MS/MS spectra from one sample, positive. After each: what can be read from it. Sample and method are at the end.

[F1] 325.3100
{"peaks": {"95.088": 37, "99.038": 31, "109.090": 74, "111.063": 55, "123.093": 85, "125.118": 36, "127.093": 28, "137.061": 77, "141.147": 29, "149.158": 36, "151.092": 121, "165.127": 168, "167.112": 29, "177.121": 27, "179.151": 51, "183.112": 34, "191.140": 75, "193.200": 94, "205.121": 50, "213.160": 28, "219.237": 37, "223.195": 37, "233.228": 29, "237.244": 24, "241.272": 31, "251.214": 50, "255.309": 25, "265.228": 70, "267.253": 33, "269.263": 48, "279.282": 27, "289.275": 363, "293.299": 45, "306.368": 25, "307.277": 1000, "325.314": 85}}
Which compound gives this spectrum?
Composition C21H41O2+; not identified further. This scan alone may not settle the call. Some main peaks are unassigned, so the spectrum may be mixed. RT 1326 s.

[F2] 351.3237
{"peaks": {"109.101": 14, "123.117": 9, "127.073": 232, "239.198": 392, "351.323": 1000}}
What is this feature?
C19H39N6+; most likely C19H38N6 as [M+H]+. No structure assigned. (p = 0.80). RT 1335 s.
Fragment ions: m/z 239.198 C11H23N6+; m/z 351.323 C19H39N6+ precursor
Possible structures for C19H38N6 [M+H]+ (probability): CC(C)(C)CC(C)(C)Nc1nc(N)nc(NC(C)(C)CC(C)(C)C)n1 (in silico), p=0.18; something else, p=0.82

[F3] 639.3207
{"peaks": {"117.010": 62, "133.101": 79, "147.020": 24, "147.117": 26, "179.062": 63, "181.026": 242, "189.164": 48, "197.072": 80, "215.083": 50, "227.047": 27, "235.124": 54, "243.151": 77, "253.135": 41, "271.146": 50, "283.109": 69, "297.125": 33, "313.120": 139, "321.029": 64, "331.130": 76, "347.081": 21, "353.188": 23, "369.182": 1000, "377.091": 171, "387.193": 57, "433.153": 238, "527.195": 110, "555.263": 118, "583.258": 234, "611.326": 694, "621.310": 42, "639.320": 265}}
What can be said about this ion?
Losses from the precursor: CO to 611.326, C4H8 to 583.258. By mass alone: 133.101 C10H13+. Formula candidates: C42H43N2O4+, score 0.22. RT 1344 s.

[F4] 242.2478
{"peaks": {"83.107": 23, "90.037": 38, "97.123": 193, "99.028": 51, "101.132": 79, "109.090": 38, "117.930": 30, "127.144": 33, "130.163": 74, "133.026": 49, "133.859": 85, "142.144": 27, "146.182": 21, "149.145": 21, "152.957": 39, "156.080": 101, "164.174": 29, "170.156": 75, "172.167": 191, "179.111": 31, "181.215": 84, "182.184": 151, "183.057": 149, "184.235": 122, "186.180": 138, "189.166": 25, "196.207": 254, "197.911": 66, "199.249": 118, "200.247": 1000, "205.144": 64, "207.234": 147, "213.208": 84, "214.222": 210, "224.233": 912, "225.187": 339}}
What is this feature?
Ion formula probably C15H32NO+. This scan alone may not settle the call. RT 1346 s.

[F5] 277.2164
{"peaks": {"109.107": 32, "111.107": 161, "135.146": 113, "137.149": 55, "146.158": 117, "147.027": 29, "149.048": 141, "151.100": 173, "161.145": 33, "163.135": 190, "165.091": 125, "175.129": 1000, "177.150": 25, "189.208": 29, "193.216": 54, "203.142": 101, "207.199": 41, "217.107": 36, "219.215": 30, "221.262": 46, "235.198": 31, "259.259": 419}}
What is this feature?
Composition C18H29O2+; not identified further. This scan alone may not settle the call. Some main peaks are unassigned, so the spectrum may be mixed. RT 1352 s.

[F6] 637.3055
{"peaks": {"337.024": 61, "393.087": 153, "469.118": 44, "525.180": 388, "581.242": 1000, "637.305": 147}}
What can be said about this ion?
Ion formula probably C33H51O8P2+. Another ion of the same compound would help confirm this. (p = 0.58). RT 1374 s.
Fragment ions: m/z 393.087 C15H23O8P2+; m/z 469.118 C21H27O8P2+; m/z 525.180 C25H35O8P2+; m/z 581.242 C29H43O8P2+ (C4H8 lost); m/z 637.305 C33H51O8P2+ precursor

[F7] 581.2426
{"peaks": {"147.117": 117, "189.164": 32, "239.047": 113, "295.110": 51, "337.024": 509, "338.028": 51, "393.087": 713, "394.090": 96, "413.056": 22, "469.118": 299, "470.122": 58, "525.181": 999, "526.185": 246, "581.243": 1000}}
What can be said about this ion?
Losses from the precursor: C4H8 to 525.181. By mass alone: 147.117 C11H15+. RT 1382 s.

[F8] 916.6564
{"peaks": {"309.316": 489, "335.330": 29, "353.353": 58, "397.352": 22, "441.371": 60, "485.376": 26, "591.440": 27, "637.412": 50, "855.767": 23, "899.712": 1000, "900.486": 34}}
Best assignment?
Ion formula probably C46H94NO16+. This scan alone may not settle the call. Some main peaks are unassigned, so the spectrum may be mixed. RT 1391 s.

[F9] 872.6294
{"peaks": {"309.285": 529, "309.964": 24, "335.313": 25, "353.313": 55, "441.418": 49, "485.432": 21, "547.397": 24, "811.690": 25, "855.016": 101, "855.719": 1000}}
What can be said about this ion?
Composition C44H90NO15+; not identified further. This scan alone may not settle the call. Some main peaks are unassigned, so the spectrum may be mixed. RT 1404 s.

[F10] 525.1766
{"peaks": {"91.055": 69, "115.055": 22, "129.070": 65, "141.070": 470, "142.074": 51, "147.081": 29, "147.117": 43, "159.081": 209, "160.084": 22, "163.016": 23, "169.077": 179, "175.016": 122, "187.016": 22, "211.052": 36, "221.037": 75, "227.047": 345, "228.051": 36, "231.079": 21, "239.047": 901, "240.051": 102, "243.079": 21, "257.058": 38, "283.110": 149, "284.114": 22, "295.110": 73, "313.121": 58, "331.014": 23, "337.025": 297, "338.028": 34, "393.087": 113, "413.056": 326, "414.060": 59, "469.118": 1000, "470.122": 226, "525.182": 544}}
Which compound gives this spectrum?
Ion formula probably C25H35O8P2+. This scan alone may not settle the call. (p = 0.71). RT 1404 s.
Fragment ions: m/z 91.055 C7H7+; m/z 129.070 C10H9+; m/z 141.070 C11H9+; m/z 147.117 C11H15+; m/z 159.081 C11H11O+; m/z 175.016 C6H8O4P+; m/z 337.025 C11H15O8P2+; m/z 413.056 C17H19O8P2+; m/z 469.118 C21H27O8P2+ (C4H8 lost); m/z 525.182 C25H35O8P2+ precursor
Possible structures for C25H34O8P2 [M+H]+ (probability): CC(C)(C)c1ccc(OP2(=O)OCC3(CO2)COP(=O)(Oc2ccc(C(C)(C)C)cc2)OC3)cc1 (in silico), p=0.08; CC(C)(C)c1ccccc1OP1(=O)OCC2(CO1)COP(=O)(Oc1ccccc1C(C)(C)C)OC2 (in silico), p=0.03; something else, p=0.89

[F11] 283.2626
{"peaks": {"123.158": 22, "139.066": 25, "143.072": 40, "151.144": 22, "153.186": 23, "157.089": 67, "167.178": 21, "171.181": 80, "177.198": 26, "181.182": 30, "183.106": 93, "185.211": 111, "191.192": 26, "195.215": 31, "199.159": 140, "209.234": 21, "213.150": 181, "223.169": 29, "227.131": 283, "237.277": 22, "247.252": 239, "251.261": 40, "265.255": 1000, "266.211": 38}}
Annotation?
Tentatively the lipid FA 18:1 (C18H34O2, [M+H]+). (p = 0.56). RT 1411 s.
Fragment ions: m/z 265.255 C18H33O+ (H2O lost)

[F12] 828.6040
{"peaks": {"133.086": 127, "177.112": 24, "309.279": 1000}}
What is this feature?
Tentatively CCCCCCCCC=CCCCCCCCC(=O)OCCOCCOCCOCCOCCOCCOCCOCCOCCOCCOCCOCCO or a related isomer (C42H82O14, [M+NH4]+). (p = 0.51). RT 1415 s.
Fragment ions: m/z 133.086 C6H13O3+; m/z 309.279 C20H37O2+
Possible structures for C42H82O14 [M+NH4]+ (probability): CCCCCCCCC=CCCCCCCCC(=O)OCCOCCOCCOCCOCCOCCOCCOCCOCCOCCOCCOCCO, p=0.30; CCCCCCCCC=CCCCCCCCC(=O)C(O)COCCOCCOCCOCCOCCOCCOCCOCCOCCOCCOCCO, p=0.13; something else, p=0.57

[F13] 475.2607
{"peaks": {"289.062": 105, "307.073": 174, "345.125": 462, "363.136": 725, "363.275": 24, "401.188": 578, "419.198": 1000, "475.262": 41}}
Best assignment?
Losses from the precursor: C4H8 to 419.198. Formula candidates: C26H39N2O4S+, score 0.27; C29H35N2O4+, score 0.12. RT 1421 s.

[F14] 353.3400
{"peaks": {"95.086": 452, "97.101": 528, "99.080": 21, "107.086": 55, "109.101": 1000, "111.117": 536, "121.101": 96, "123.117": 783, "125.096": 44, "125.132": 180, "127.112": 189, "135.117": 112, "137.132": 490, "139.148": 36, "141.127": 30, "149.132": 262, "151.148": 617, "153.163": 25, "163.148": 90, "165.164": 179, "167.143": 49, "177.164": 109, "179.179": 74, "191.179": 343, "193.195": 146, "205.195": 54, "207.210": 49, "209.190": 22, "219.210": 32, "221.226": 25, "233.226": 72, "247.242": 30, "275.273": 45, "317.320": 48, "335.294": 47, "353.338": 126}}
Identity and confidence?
C23H45O2+; most likely C23H44O2 as [M+H]+. No structure assigned. This scan alone may not settle the call. (p = 0.86). RT 1422 s.
Fragment ions: m/z 95.086 C7H11+; m/z 97.101 C7H13+; m/z 107.086 C8H11+; m/z 109.101 C8H13+; m/z 111.117 C8H15+; m/z 121.101 C9H13+; m/z 123.117 C9H15+; m/z 125.096 C8H13O+; m/z 125.132 C9H17+; m/z 127.112 C8H15O+; m/z 135.117 C10H15+; m/z 137.132 C10H17+; m/z 149.132 C11H17+; m/z 151.148 C11H19+; m/z 163.148 C12H19+; m/z 165.164 C12H21+; m/z 167.143 C11H19O+; m/z 177.164 C13H21+; m/z 179.179 C13H23+; m/z 191.179 C14H23+; m/z 193.195 C14H25+; m/z 207.210 C15H27+; m/z 275.273 C20H35+ (C3H10O2 lost); m/z 317.320 C23H41+ (2 H2O lost); m/z 353.338 C23H45O2+ precursor

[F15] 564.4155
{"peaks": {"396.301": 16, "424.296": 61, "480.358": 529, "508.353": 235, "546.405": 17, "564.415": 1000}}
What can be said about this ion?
Ion formula probably C35H54N3O3+. (p = 0.52). RT 1422 s.
Fragment ions: m/z 424.296 C26H38N3O2+; m/z 508.353 C31H46N3O3+ (C4H8 lost); m/z 564.415 C35H54N3O3+ precursor

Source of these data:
Species: Homo sapiens
MS platform: LTQ Orbitrap Velos
Study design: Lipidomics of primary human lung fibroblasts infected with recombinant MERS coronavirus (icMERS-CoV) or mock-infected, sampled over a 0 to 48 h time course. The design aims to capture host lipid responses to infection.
Run details: method: lipidomics LC-MS/MS, HSST3 column, positive mode; time: 24 h; material: primary lung fibroblasts; treatment: mock infection (control)
Dataset: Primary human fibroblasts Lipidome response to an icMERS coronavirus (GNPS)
